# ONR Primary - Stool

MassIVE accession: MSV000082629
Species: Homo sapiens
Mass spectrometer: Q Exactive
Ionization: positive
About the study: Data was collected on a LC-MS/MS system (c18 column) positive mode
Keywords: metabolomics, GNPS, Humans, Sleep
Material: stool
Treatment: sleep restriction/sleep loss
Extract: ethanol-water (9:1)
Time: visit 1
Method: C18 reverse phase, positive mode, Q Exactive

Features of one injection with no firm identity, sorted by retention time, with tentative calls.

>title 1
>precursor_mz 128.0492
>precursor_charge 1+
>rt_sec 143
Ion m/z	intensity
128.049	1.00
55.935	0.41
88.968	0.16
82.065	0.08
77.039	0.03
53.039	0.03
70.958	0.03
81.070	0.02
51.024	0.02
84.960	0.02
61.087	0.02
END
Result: Best ion formula, uncertain: C9H6N+. This ion alone may not settle the call.

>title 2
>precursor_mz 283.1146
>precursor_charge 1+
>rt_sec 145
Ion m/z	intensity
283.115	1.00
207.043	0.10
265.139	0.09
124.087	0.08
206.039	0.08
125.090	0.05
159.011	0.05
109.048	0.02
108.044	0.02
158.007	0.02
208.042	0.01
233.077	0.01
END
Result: Best ion formula, uncertain: C12H20NaO6+. A better scan would help confirm this.

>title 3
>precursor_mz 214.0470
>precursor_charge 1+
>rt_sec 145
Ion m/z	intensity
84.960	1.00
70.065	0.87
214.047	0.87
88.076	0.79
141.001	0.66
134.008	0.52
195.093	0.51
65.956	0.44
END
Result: The ion is C10H9NNaO3+. This ion alone may not settle the call.
